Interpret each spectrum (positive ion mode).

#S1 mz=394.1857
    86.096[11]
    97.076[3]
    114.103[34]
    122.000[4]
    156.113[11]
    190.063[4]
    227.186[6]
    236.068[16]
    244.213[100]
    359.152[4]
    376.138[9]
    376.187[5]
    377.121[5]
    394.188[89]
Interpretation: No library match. Formula: undetermined. Small ions: 156.113 C7H14N3O+, 114.103 C5H12N3+, 86.096 C5H12N+. Elutes at 234 s.

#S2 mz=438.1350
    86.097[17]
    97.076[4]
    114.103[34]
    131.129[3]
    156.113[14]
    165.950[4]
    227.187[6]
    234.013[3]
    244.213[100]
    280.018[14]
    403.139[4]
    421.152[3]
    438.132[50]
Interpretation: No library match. Formula: undetermined. Small ions: 156.113 C7H14N3O+, 114.103 C5H12N3+, 86.097 C5H12N+. Commonly read as 86.097 (leucine or isoleucine immonium), though other structures fit. Elutes at 235 s.

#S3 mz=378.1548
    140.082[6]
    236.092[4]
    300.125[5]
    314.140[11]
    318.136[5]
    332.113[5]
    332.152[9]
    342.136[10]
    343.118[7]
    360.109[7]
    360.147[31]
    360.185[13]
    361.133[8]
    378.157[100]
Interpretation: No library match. Formula: undetermined. Precursor loses H2O + NH3 to 343.118, C2H6O to 332.113. Small ions: 140.082 C6H10N3O+. Elutes at 236 s.

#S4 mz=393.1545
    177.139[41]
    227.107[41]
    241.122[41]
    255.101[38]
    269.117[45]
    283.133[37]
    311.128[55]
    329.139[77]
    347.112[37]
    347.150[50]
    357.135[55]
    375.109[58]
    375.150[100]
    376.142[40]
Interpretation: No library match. Formula: undetermined. Precursor loses C2H6O to 347.112, CH2O2 + H2O to 329.139. Elutes at 236 s.

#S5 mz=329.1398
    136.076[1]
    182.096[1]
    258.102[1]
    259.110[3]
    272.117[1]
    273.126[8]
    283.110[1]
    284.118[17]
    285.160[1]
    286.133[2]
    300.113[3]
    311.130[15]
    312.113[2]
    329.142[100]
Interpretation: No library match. Formula: undetermined. Precursor loses NH3 to 312.113, HNCO to 286.133, CH3NO to 284.118. Elutes at 237 s.

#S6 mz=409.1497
    173.096[21] [C12H13O+]
    239.106[26] [C16H15O2+ (C4H10O7 lost)]
    257.117[32] [C16H17O3+ (C4H8O6 lost)]
    271.132[23] [C17H19O3+ (C3H6O6 lost)]
    285.112[29] [C17H17O4+ (C3H8O5 lost)]
    299.128[30] [C18H19O4+ (C2H6O5 lost)]
    303.123[21] [C17H19O5+ (C3H6O4 lost)]
    327.123[29] [C19H19O5+ (CH6O4 lost)]
    345.134[47] [C19H21O6+ (CH2O2 + H2O lost)]
    363.144[34] [C19H23O7+ (CH2O2 lost)]
    373.129[43] [C20H21O7+ (2 H2O lost)]
    391.141[71]
    392.135[22]
    409.148[100] [C20H25O9+ precursor]
Interpretation: The ion is C20H25O9+. Estimated probability 1.00. Elutes at 238 s.

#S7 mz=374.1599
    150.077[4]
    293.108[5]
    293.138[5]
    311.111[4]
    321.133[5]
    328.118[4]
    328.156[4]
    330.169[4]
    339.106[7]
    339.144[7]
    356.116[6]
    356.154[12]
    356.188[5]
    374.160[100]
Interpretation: Best ion formula, uncertain: C20H24NO6+. This scan alone may not settle the call. Elutes at 239 s.

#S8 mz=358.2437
    89.060[82] [C4H9O2+]
    103.075[100] [C5H11O2+]
    133.086[57] [C6H13O3+]
    147.102[44] [C7H15O3+]
    277.107[19]
    295.118[23]
    305.102[20]
    305.138[16]
    323.113[44]
    323.149[16]
    340.122[40]
    340.158[17]
    341.122[21]
    341.217[48] [C15H33O8+ (NH3 lost)]
Interpretation: [M+NH4]+ of C15H32O8; a weak lead is COCCOCCOCCOCCOCCOCCOCCO or something close to it. Class: Organooxygen compounds. Estimated probability 0.51. Elutes at 240 s.
Chance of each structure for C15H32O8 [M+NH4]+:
COCCOCCOCCOCCOCCOCCOCCO 0.40
not listed 0.60

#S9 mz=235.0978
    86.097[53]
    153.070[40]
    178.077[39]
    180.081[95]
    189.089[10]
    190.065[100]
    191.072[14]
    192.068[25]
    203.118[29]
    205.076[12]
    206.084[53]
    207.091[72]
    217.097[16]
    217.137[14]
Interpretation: Likely formula C14H10N4 ([M+H]+, ion C14H11N4+). Elutes at 241 s.

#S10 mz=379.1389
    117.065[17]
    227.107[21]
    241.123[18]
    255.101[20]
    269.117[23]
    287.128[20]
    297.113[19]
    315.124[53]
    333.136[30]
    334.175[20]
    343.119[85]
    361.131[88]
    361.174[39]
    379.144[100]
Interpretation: The ion is C19H23O8+. Elutes at 241 s.

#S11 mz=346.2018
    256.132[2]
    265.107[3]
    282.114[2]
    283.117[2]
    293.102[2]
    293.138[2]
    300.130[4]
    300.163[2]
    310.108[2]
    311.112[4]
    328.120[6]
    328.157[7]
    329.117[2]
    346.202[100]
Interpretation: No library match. Formula: undetermined. Elutes at 242 s.

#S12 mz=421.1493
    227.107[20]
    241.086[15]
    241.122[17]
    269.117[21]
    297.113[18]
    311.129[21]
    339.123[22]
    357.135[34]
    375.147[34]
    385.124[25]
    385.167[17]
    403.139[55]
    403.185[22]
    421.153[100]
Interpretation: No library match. Formula: undetermined. Precursor loses H2O to 403.139, C6H12O6 to 241.086. Elutes at 242 s.

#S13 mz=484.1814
    253.122[21] [C17H17O2+]
    269.118[24] [C17H17O3+]
    297.112[22]
    315.122[20] [C18H19O5+ (C4H11NO6 lost)]
    357.137[27]
    375.143[23] [C20H23O7+ (C2H7NO4 lost)]
    385.125[31]
    385.167[22]
    403.139[65] [C21H23O8+ (CH7NO3 lost)]
    421.151[43]
    431.127[42]
    431.175[27]
    449.142[100]
    467.156[52] [C22H27O11+ (NH3 lost)]
Interpretation: Likely formula C22H26O11 ([M+NH4]+, ion C22H30NO11+). Estimated probability 0.86. Elutes at 243 s.

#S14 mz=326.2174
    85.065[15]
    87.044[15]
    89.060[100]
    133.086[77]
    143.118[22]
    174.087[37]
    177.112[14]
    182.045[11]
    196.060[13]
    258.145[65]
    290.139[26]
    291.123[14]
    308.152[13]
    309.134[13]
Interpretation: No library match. Formula: undetermined. Small ions: 174.087 C6H12N3O3+, 143.118 C7H15N2O+, 133.086 C6H13O3+, 89.060 C4H9O2+, 87.044 C4H7O2+, 85.065 C5H9O+. Commonly read as 133.086 (polyethylene glycol unit), 89.060 (polyethylene glycol unit), though other structures fit. Elutes at 244 s.

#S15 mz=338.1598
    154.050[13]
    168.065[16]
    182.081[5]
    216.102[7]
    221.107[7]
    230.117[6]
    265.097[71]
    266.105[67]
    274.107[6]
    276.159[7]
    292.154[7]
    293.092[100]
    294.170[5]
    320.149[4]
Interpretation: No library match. Formula: undetermined. Small ions: 168.065 C8H10NO3+, 154.050 C7H8NO3+. Elutes at 246 s.

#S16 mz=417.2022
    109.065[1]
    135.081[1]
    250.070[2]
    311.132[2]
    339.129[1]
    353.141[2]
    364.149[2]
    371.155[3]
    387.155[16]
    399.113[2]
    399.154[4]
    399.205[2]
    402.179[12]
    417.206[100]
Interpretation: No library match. Formula: undetermined. Small ions: 135.081 C9H11O+. Elutes at 247 s.

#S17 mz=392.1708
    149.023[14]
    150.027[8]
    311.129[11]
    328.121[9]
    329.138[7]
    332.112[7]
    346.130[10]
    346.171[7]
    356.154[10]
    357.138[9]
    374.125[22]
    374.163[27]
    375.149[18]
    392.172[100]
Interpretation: The ion is C20H26NO7+. Elutes at 249 s.

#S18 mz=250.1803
    81.070[3]
    107.049[29] [C7H7O+ (C8H17NO lost)]
    133.065[33] [C9H9O+ (C6H15NO lost)]
    145.065[9]
    159.080[11]
    190.085[4]
    201.127[38] [C14H17O+ (CH7NO lost)]
    204.101[7]
    232.062[3]
    232.096[11]
    232.135[6]
    232.170[100] [C15H22NO+ (H2O lost)]
    250.181[78] [C15H24NO2+ precursor]
Interpretation: Tentatively N,O-Didesvenlafaxine, CNCC(c1ccc(O)cc1)C1(O)CCCCC1 (C15H23NO2, [M+H]+). Estimated probability 0.57. Elutes at 249 s.
Chance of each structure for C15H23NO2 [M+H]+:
N,O-Didesvenlafaxine, CNCC(c1ccc(O)cc1)C1(O)CCCCC1 0.57
not listed 0.43

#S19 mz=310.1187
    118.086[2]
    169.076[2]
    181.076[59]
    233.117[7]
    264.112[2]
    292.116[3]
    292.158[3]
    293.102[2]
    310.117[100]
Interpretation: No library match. Ranked ion formulas (unconfirmed): C17H16N3O3+ (49% of fragment height). Top candidate: [M+H]+ of C17H15N3O3. Assuming C17H16N3O3+: assigned ions: 264.112 C16H14N3O+, 181.076 C12H9N2+. Precursor loses C5H7NO3 to 181.076. Elutes at 250 s.

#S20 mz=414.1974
    75.044[26] [C3H7O2+]
    85.065[4] [C5H9O+]
    97.065[20] [C6H9O+]
    99.044[86] [C5H7O2+]
    101.060[20] [C5H9O2+]
    115.075[5] [C6H11O2+]
    125.060[100] [C7H9O2+]
    129.091[9] [C7H13O2+]
    145.086[17] [C7H13O3+]
    157.086[19] [C8H13O3+]
    189.112[14] [C9H17O4+]
    361.132[5]
    379.144[8]
    414.199[12] [C16H32NO11+ precursor]
Interpretation: Likely formula C16H28O11 ([M+NH4]+, ion C16H32NO11+). Estimated probability 0.79. Elutes at 251 s.

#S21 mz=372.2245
    86.096[5] [C5H12N+]
    103.039[6] [C4H7O3+]
    114.103[47] [C5H12N3+]
    214.107[25] [C10H16NO4+ (C6H14N4O lost)]
    217.061[5]
    291.123[7]
    309.133[5]
    313.176[5] [C15H25N2O5+ (CH5N3 lost)]
    319.118[7]
    337.128[13]
    354.137[6]
    355.138[6]
    355.201[6]
    372.224[100] [C16H30N5O5+ precursor]
Interpretation: Likely formula C16H29N5O5 ([M+H]+, ion C16H30N5O5+). Estimated probability 0.76. Elutes at 252 s.

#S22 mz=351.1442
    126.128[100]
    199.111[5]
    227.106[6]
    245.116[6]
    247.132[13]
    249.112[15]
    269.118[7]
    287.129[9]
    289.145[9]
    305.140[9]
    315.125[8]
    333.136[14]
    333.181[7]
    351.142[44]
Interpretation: Likely formula C18H22O7 ([M+H]+, ion C18H23O7+). Elutes at 253 s.

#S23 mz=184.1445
    83.086[3] [C6H11+ (C3H7N3O lost)]
    100.112[11] [C6H14N+ (C3H4N2O lost)]
    114.128[51] [C7H16N+ (C2H2N2O lost)]
    156.150[12] [C8H18N3+ (CO lost)]
    184.144[100] [C9H18N3O+ precursor]
Interpretation: Likely formula C9H17N3O ([M+H]+, ion C9H18N3O+). Class: Carboxylic acids and derivatives. Estimated probability 0.89. Elutes at 254 s.
Chance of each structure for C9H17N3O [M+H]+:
CCCCCC1C(=O)N=C(N)N1C (in silico) 0.16
not listed 0.84

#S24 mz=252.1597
    116.107[32] [C6H14NO+ (C8H8O2 lost)]
    120.081[9] [C8H10N+ (C6H12O3 lost)]
    121.065[41] [C8H9O+ (C6H13NO2 lost)]
    149.096[100] [C10H13O+ (C4H9NO2 lost)]
    188.070[9]
    192.064[8]
    192.100[9]
    206.079[18]
    206.116[16]
    223.970[14]
    234.076[17]
    234.111[27]
    234.147[22]
    252.160[72] [C14H22NO3+ precursor]
Interpretation: Likely formula C14H21NO3 ([M+H]+, ion C14H22NO3+). Estimated probability 0.85. Elutes at 254 s.

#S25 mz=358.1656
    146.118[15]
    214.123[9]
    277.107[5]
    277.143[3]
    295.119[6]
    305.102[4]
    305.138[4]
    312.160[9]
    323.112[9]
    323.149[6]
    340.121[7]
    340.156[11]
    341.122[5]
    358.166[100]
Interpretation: The ion is C20H24NO5+. Elutes at 257 s.

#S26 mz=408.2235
    86.060[7] [C4H8NO+]
    99.044[14] [C5H7O2+]
    102.055[14] [C4H8NO2+]
    111.044[7] [C6H7O2+]
    141.091[38] [C8H13O2+]
    160.097[6] [C7H14NO3+]
    178.107[100] [C7H16NO4+]
    188.092[6] [C8H14NO4+]
    199.096[10] [C10H15O4+]
    244.118[6] [C11H18NO5+ (C7H16O4 lost)]
    270.134[6]
    376.196[37] [C17H30NO8+ (CH4O lost)]
    391.138[9]
    408.225[43] [C18H34NO9+ precursor]
Interpretation: Best ion formula, uncertain: C18H34NO9+. Estimated probability 0.59. Elutes at 258 s.

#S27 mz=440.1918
    271.133[26] [C17H19O3+ (C4H11NO6 lost)]
    299.127[27] [C18H19O4+ (C3H11NO5 lost)]
    331.118[36] [C18H19O6+ (C3H11NO3 lost)]
    341.139[46] [C20H21O5+ (CH9NO4 lost)]
    359.112[40] [C19H19O7+ (C2H11NO2 lost)]
    359.150[61] [C20H23O6+ (CH7NO3 lost)]
    369.133[26] [C21H21O6+ (H9NO3 lost)]
    377.123[60] [C19H21O8+ (C2H9NO lost)]
    377.161[54]
    387.145[74] [C21H23O7+ (2 H2O + NH3 lost)]
    405.116[56]
    405.160[100]
    423.125[44]
    423.174[58]
Interpretation: Likely formula C21H26O9 ([M+NH4]+, ion C21H30NO9+). Estimated probability 0.92. Elutes at 260 s.

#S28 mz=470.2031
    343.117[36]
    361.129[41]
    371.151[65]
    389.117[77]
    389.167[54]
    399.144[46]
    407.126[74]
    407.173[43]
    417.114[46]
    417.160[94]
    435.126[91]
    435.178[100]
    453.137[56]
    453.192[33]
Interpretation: The ion is C22H32NO10+. Elutes at 260 s.

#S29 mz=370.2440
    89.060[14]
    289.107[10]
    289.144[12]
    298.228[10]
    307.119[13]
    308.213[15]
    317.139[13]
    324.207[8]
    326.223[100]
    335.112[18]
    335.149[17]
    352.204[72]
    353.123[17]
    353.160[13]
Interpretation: Best ion formula, uncertain: C16H36NO8+. This ion alone may not settle the call. Some main peaks are unassigned, so the spectrum may be mixed. Elutes at 261 s.

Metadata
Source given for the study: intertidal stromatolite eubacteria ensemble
MS platform: Q Exactive
Preparation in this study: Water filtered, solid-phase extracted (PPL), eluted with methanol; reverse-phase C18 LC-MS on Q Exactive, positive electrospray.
Setting: stromatolite barrage pool
Material: pool water (dissolved organic matter)
Site: S1
Method: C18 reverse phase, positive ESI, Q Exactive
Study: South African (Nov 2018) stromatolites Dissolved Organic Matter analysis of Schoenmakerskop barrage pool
